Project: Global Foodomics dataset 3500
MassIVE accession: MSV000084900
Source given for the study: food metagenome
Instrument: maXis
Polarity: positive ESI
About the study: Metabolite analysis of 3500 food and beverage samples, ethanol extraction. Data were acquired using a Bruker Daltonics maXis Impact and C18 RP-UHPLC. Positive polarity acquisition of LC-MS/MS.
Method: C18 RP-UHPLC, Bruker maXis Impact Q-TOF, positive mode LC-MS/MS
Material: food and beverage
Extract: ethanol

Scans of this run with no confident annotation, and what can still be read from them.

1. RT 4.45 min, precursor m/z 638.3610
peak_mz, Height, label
70.0655, 86, C4H8N+
129.1032, 99, C6H13N2O+
136.0763, 226, C8H10NO+
171.1501, 96, C9H19N2O+
185.1659, 198, C10H21N2O+
213.1612, 176, 
226.1568, 129, 
227.1048, 86, 
244.1676, 174, 
263.1410, 999, 
264.1443, 160, 
426.2067, 171, 
455.2706, 86, 
583.3295, 126, C33H47N2O7+ loss of CHN3
Interpretation: C34H48N5O7+; most likely C34H47N5O7 as [M+H]+. No structure assigned.

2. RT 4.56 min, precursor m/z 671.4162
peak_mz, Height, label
120.0807, 47, C8H10N+
126.0551, 33, 
195.1127, 32, 
199.1440, 35, 
217.1338, 84, C13H17N2O+
245.1295, 100, 
279.1710, 71, 
342.1822, 48, 
360.1933, 66, 
376.2249, 180, 
377.2277, 47, 
473.2781, 999, C25H37N4O5+
474.2809, 267, 
475.2839, 38, 
Interpretation: [M+H]+ of C35H54N6O7; a weak lead is CC(C)CC(NC(=O)C(Cc1ccccc1)NC(=O)C1CCCN1C(=O)C1CCCN1C(=O)C(NC(=O)C(N)C(C)C)C(C)C)C(=O)O or something close to it.
Possible structures for C35H54N6O7 [M+H]+ (probability): CC(C)CC(NC(=O)C(Cc1ccccc1)NC(=O)C1CCCN1C(=O)C1CCCN1C(=O)C(NC(=O)C(N)C(C)C)C(C)C)C(=O)O (58%); CCC(C)C(NC(=O)C(Cc1ccccc1)NC(=O)C1CCCN1C(=O)C1CCCN1C(=O)C(NC(=O)C(N)C(C)C)C(C)C)C(=O)O (in silico) (5%); none of these (37%)

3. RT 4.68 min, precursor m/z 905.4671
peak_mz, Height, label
217.1304, 179, 
227.0990, 432, 
245.1245, 191, 
265.1507, 95, 
268.1617, 117, C8H22N5O5+
326.1668, 460, 
471.2182, 150, 
491.2437, 999, 
492.2471, 277, 
570.2847, 162, 
735.3623, 683, 
736.3652, 310, 
740.3877, 139, 
905.4658, 365, C46H65N8O11+ (precursor)
Interpretation: [M+H]+ of C46H64N8O11; a weak lead is CC(NC(=O)C(N)C(C)C)C(=O)N1CCCC1C(=O)NC(Cc1ccccc1)C(=O)N1CCCC1C(=O)NC(CCC(=O)O)C(=O)NC(C(=O)NC(Cc1ccccc1)C(=O)O)C(C)C or something close to it. This scan alone may not settle the call.
Possible structures for C46H64N8O11 [M+H]+ (probability): CC(NC(=O)C(N)C(C)C)C(=O)N1CCCC1C(=O)NC(Cc1ccccc1)C(=O)N1CCCC1C(=O)NC(CCC(=O)O)C(=O)NC(C(=O)NC(Cc1ccccc1)C(=O)O)C(C)C (64%); none of these (36%)

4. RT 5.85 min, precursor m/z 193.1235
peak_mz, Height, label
77.0393, 199, C6H5+
81.0713, 157, C6H9+
91.0546, 999, C7H7+
93.0718, 211, 
105.0710, 278, C8H9+ loss of C4H8O2
107.0499, 221, C7H7O+ loss of C5H10O
109.0652, 119, C7H9O+ loss of C5H8O
117.0701, 86, C9H9+ loss of C3H8O2
119.0502, 98, C8H7O+ loss of C4H10O
119.0865, 100, C9H11+ loss of C3H6O2
133.0661, 74, C9H9O+ loss of C3H8O
135.0446, 495, C8H7O2+ loss of C4H10
137.0609, 248, C8H9O2+ loss of C4H8
147.1175, 117, C11H15+ loss of CH2O2
Interpretation: [M+H]+ of C12H16O2; best candidate, uncertain: Senkyunolide A, CCCCC1OC(=O)C2=C1CCC=C2. This scan alone may not settle the call.
Possible structures for C12H16O2 [M+H]+ (probability): Senkyunolide A, CCCCC1OC(=O)C2=C1CCC=C2 (50%); 3-butan-2-yl-4,5-dihydro-3H-2-benzofuran-1-one, CCC(C)C1OC(=O)C2=C1CCC=C2 (4%); none of these (46%)

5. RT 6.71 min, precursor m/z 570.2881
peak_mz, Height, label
88.0393, 165, C3H6NO2+
91.0541, 213, C7H7+
98.9844, 396, H4O4P+
119.0858, 321, C9H11+
123.0430, 271, C7H7O2+
131.0893, 223, 
137.0581, 202, C8H9O2+
155.0099, 165, C3H8O5P+
159.1190, 164, 
173.0217, 253, 
184.0742, 497, 
385.2771, 999, C25H37O3+
386.2772, 244, C21H41NO3P+
387.2916, 419, C25H39O3+
Interpretation: Probably LPS 22:6, C28H44NO9P, as [M+H]+.

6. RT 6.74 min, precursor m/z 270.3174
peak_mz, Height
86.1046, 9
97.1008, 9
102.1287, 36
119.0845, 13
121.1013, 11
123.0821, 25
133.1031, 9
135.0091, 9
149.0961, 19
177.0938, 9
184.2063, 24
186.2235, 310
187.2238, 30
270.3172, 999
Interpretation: The ion is C18H40N+.

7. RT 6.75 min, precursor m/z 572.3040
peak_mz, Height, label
119.0862, 122, C9H11+
123.0419, 185, C7H7O2+
137.0589, 126, C8H9O2+
173.0221, 145, 
184.0735, 409, 
185.0773, 118, 
197.0790, 122, C10H13O4+
199.1692, 165, C12H23O2+
209.0781, 240, C11H13O4+
283.1182, 253, C14H19O6+
313.2758, 262, 
385.2780, 197, 
387.2907, 999, C25H39O3+
388.2958, 168, 
Interpretation: Tentatively the lipid LPS 22:5 (C28H46NO9P, [M+H]+). This scan alone may not settle the call.

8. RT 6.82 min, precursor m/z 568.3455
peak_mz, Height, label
86.0969, 46, C5H12N+
98.9847, 27, 
104.1071, 236, C5H14NO+
125.0015, 53, 
131.0860, 21, 
173.0217, 34, 
184.0743, 999, 
185.0768, 54, 
237.1104, 21, 
258.1102, 25, 
387.2924, 117, 
550.3348, 37, 
568.3430, 165, C30H51NO7P+ (precursor)
Interpretation: Probably LPC 22:6, C30H50NO7P, as [M+H]+.

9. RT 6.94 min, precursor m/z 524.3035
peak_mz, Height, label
83.0870, 84, C6H11+
95.0844, 80, C7H11+
104.1084, 121, C5H14NO+
123.0438, 121, C7H7O2+
177.0874, 85, 
184.0755, 417, C12H10NO+
185.0767, 143, 
209.0818, 132, C11H13O4+
237.1109, 108, C13H17O4+
265.2546, 95, C18H33O+
295.1547, 84, 
339.2924, 999, C21H39O3+
340.2943, 299, 
387.2971, 82, 
Interpretation: Tentatively the lipid LPS 18:1 (C24H46NO9P, [M+H]+).

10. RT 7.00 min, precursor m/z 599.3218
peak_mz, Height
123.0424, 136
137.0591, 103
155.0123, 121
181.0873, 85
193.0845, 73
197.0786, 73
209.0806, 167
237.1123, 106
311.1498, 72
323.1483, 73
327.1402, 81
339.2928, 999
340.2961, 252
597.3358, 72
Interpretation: Ion formula probably C27H52O12P+.

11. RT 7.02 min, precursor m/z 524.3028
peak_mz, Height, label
88.0396, 53, C3H6NO2+
95.0857, 27, 
98.9842, 53, H4O4P+
106.0496, 32, 
121.1016, 26, 
135.1166, 30, 
155.0111, 154, 
173.0215, 105, 
247.2439, 35, 
265.2548, 67, C18H33O+
339.2917, 999, C21H39O3+
340.2958, 226, 
341.2973, 28, 
352.2861, 113, C21H38NO3+
Interpretation: Tentatively the lipid LPS 18:1 (C24H46NO9P, [M+H]+).

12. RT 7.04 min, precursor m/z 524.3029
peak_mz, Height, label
88.0399, 56, C3H6NO2+
98.9842, 98, H4O4P+
106.0505, 26, 
121.1013, 37, 
135.1168, 31, 
155.0114, 157, 
173.0215, 105, 
184.0745, 283, 
247.2426, 39, 
265.2545, 62, C18H33O+
339.2916, 999, C21H39O3+
340.2952, 230, 
341.2973, 27, 
352.2876, 110, 
Interpretation: Tentatively the lipid LPS 18:1 (C24H46NO9P, [M+H]+).

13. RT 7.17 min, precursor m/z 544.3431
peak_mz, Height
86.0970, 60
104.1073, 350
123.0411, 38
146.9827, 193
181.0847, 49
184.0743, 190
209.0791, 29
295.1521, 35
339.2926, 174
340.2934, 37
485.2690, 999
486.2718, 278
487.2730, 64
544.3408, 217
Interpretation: The ion is C26H52NNaO7P+.

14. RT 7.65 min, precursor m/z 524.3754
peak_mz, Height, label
86.0967, 40, C5H12N+
104.1073, 211, C5H14NO+
125.0000, 58, C2H6O4P+
184.0736, 999, 
185.0761, 77, 
258.1117, 26, 
341.3060, 28, 
506.3660, 54, 
524.3745, 180, C26H55NO7P+ (precursor)
Interpretation: Ion formula probably C26H55NO7P+. This scan alone may not settle the call.

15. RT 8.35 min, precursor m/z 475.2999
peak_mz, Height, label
123.0394, 87, 
137.0598, 112, 
147.1183, 61, C11H15+
169.0859, 57, 
197.0793, 148, 
235.0938, 52, 
251.0487, 775, 
252.0564, 95, 
307.1106, 919, C16H20O4P+
308.1167, 218, 
363.1740, 999, C20H28O4P+
364.1773, 183, 
419.2358, 103, C24H36O4P+ loss of C4H8
473.3253, 53, 
Interpretation: C28H44O4P+; most likely C28H43O4P as [M+H]+. No structure assigned.
Possible structures for C28H43O4P [M+H]+ (probability): bis(2,4-ditert-butylphenyl) hydrogen phosphate, CC(C)(C)c1ccc(OP(=O)(O)Oc2ccc(C(C)(C)C)cc2C(C)(C)C)c(C(C)(C)C)c1 (30%); bis(2,6-ditert-butylphenyl) hydrogen phosphate, CC(C)(C)c1cccc(C(C)(C)C)c1OP(=O)(O)Oc1c(C(C)(C)C)cccc1C(C)(C)C (7%); CC(C)(C)CC(C)(C)c1ccc(OP(=O)(O)Oc2ccc(C(C)(C)CC(C)(C)C)cc2)cc1 (4%); bis(3,5-ditert-butylphenyl) hydrogen phosphate, CC(C)(C)c1cc(OP(=O)(O)Oc2cc(C(C)(C)C)cc(C(C)(C)C)c2)cc(C(C)(C)C)c1 (3%); none of these (56%)
